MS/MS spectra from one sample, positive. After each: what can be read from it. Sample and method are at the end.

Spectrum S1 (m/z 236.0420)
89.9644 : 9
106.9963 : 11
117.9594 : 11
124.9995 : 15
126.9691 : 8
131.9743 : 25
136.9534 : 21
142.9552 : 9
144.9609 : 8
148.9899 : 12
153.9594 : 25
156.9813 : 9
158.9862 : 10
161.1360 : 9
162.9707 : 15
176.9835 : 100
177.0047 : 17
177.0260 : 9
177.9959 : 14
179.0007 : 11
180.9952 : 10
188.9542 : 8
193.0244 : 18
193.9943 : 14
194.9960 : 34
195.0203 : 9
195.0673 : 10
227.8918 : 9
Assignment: Neutral losses: C3H6 to 193.9943, C5H7NO3 to 106.9963. Retention 1078 s.

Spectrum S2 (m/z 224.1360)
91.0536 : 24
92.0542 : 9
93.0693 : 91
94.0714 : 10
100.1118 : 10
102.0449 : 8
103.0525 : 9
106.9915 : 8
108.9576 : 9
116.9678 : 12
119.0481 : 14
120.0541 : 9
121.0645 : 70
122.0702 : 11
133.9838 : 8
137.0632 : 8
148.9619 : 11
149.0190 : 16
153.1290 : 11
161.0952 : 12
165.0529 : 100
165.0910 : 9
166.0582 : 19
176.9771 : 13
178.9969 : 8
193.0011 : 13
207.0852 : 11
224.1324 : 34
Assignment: Fragments with one fitting formula: 100.1118 C6H14N+. Retention 1086 s.

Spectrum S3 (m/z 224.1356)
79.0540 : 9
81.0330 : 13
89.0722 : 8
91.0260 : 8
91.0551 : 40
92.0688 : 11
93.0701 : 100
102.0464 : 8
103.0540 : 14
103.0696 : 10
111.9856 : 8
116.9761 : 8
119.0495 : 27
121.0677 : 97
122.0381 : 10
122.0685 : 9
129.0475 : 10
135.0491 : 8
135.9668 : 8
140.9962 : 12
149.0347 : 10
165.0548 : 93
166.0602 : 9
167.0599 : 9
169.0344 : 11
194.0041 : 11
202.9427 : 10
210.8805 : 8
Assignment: Fragments with one fitting formula: 92.0688 C3H10NO2+, 89.0722 C3H9N2O+. Retention 1101 s.

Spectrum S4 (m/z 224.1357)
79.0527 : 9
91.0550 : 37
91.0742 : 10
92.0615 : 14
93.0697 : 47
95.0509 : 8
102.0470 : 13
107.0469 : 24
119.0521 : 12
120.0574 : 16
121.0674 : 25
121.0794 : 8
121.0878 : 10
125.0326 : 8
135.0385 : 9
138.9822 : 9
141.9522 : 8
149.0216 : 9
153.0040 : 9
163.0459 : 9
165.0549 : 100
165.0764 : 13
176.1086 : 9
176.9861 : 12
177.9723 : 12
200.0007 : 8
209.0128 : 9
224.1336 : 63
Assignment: Fragments with one fitting formula: 91.0742 C4H11O2+. Retention 1090 s.

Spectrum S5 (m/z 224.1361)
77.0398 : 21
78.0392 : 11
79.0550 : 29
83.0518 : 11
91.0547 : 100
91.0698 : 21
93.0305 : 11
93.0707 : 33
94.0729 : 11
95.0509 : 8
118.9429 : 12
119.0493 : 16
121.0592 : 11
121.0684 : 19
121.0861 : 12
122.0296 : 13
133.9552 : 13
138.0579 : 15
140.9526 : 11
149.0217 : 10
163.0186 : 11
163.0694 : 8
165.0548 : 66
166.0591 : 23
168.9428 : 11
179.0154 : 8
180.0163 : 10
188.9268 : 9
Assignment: No confident match or formula. Retention 1099 s.

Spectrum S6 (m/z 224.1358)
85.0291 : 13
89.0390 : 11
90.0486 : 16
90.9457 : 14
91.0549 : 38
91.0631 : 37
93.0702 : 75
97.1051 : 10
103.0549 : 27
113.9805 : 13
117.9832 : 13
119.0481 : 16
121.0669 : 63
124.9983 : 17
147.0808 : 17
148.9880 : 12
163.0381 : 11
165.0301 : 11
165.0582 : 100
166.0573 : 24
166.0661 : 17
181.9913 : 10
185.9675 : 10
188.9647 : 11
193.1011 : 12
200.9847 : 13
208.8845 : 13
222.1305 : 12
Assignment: Fragments with one fitting formula: 85.0291 C4H5O2+. Retention 1103 s.

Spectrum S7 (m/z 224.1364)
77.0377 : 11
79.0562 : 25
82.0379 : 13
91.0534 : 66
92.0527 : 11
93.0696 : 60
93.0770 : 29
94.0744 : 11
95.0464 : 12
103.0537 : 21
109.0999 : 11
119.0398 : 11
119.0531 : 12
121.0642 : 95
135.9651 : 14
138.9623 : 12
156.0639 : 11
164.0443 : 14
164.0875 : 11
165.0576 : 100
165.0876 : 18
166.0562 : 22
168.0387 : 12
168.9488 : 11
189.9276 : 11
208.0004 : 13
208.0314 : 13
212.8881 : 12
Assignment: Unknown. Retention 1072 s.

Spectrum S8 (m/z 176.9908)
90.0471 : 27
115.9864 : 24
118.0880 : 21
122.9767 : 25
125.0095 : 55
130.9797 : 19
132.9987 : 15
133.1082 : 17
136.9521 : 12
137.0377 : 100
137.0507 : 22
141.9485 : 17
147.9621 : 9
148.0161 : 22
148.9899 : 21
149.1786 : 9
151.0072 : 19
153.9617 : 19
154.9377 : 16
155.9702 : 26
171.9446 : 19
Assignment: Neutral losses: CO2 to 132.9987. Retention 1069 s.
